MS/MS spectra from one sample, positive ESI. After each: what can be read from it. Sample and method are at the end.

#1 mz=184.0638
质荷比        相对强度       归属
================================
44.0520    34
45.0352    50
55.9576    28
58.0648    52         C3H8N+
60.0809    142        C3H10N+
71.9512    94
86.0943    35
101.9490   261
104.1060   999        C5H14NO+
184.0627   100        C5H14NO4S+ precursor
Result: [M]+ of C5H14NO4S; best candidate, uncertain: choline sulfate, C[N+](C)(C)CCOS(=O)(=O)[O-]. Likely class: Organic sulfuric acids and derivatives. (p = 0.69). tR 40 s.
Possible structures for C5H13NO4S [M]+ (probability): choline sulfate, C[N+](C)(C)CCOS(=O)(=O)[O-] (69%) | not listed (31%)

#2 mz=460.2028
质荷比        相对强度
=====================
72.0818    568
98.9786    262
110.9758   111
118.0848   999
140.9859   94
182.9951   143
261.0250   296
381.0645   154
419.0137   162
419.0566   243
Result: By mass alone: 118.0848 C5H12NO2+, 72.0818 C4H10N+. Formula: undetermined. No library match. tR 41 s.

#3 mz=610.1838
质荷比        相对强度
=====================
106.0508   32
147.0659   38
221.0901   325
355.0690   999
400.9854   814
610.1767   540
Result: Likely siloxane background ion. A better scan would help confirm this. (p = 0.93). tR 50 s.

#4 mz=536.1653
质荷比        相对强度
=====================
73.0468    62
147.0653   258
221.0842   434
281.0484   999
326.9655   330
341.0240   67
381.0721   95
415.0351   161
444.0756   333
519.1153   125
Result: Likely siloxane background ion. (p = 0.95). tR 50 s.

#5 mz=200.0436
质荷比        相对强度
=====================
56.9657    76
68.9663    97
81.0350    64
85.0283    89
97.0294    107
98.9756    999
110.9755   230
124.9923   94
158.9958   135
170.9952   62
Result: By mass alone: 81.0350 C5H5O+. Formula: undetermined. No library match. tR 39 s.

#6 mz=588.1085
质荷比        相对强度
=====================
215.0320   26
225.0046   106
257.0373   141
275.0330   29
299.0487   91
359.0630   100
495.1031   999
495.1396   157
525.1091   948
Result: Formula: undetermined. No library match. tR 59 s.

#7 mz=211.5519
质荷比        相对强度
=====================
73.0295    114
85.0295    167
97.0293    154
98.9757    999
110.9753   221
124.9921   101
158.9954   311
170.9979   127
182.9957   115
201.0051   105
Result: Formula: undetermined. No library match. tR 39 s.

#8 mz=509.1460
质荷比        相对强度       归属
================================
129.0165   163        C3H6NaO4+
158.9993   44
241.0704   72
243.0191   63
291.0676   117        C9H16NaO9+
366.1128   66
403.1229   278
417.0476   130
444.0703   49
509.1443   999        C18H30NaO15+ precursor
Result: C18H30NaO15+; most likely C18H30O15 as [M+Na]+. No structure assigned. A better scan would help confirm this. (p = 0.83). tR 42 s.

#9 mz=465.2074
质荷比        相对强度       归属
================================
98.0595    114        C5H8NO+
98.9765    64
99.0451    59         C5H7O2+
176.0672   37
218.0853   51
235.1073   139        C12H15N2O3+
250.1082   159        C13H16NO4+
285.1391   70
303.1545   714        C13H23N2O6+
465.2033   999        C19H33N2O11+ precursor
Result: Tentatively COC1=C(NC(CCC(N)=O)COC2OC(CO)C(O)C(O)C2O)CC(O)(CO)CC1=O or a related isomer (C19H32N2O11, [M+H]+). (p = 0.51). tR 41 s.
Possible structures for C19H32N2O11 [M+H]+ (probability): COC1=C(NC(CCC(N)=O)COC2OC(CO)C(O)C(O)C2O)CC(O)(CO)CC1=O (38%) | COC1=C(NC(CCC(N)=O)COC2C(CO)OC(O)C(O)C2O)CC(O)(CO)CC1=O (18%) | COC1=C(NC(CO)CCC(N)=O)CC(CO)(OC2C(CO)OC(O)C(O)C2O)CC1=O (3%) | not listed (41%)

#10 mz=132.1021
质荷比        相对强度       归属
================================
41.0422    213
42.0380    22
43.0579    22
44.0535    248
57.0622    25
69.0699    235        C5H9+
72.9375    227
86.0966    999        C5H12N+
90.9065    119
113.9610   35
Result: C6H14NO2+; most likely C6H13NO2 as [M+H]+. No structure assigned. Likely class: Carboxylic acids and derivatives. A better scan would help confirm this. (p = 0.92). tR 60 s.
Possible structures for C6H13NO2 [M+H]+ (probability): Leucine, CC(C)CC(N)C(=O)O (30%) | Norleucine, CCCCC(N)C(=O)O (7%) | Isoleucine, CCC(C)C(N)C(=O)O (7%) | not listed (56%)

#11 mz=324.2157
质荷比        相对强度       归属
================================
46.0677    590
85.0278    245        C4H5O2+
115.0745   81         C6H11O2+
149.0229   999        C8H5O3+
220.8741   75
Result: Ion formula probably C18H30NO4+. A better scan would help confirm this. (p = 0.79). tR 53 s.

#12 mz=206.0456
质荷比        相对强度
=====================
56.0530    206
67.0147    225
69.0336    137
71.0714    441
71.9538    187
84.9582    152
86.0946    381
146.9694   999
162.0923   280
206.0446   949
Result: Ion formula probably C5H13NNaO4S+. A better scan would help confirm this. Some main peaks are unassigned, so the spectrum may be mixed. tR 40 s.

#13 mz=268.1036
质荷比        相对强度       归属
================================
119.0357   116        C5H3N4+
135.0298   148        C5H3N4O+
136.0614   999        C5H6N5+
152.0558   292        C5H6N5O+
Result: Likely Adenosine, Nc1ncnc2c1ncn2C1OC(CO)C(O)C1O or a close isomer (C10H13N5O4, [M+H]+). (p = 0.82). tR 58 s.
Possible structures for C10H13N5O4 [M+H]+ (probability): Adenosine, Nc1ncnc2c1ncn2C1OC(CO)C(O)C1O (41%) | not listed (59%)

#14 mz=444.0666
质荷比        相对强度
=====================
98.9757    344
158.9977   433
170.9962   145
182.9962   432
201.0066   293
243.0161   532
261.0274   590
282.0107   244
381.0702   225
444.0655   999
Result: Precursor loses C6H10O5 to 282.0107. Formula: undetermined. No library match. tR 40 s.

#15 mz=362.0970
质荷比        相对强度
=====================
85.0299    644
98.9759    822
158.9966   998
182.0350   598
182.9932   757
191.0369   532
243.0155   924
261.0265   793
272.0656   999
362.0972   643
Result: Precursor loses C6H12O6 to 182.0350. By mass alone: 85.0299 C4H5O2+. Formula: undetermined. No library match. tR 41 s.

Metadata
Source given for the study: unidentified soil organisms
Acquired on: TripleTOF 5600
Method: positive mode, TripleTOF 5600
Material: soil
Project: Nitrogen deposition soil samples
Keywords: untargeted soil metabolomics
MassIVE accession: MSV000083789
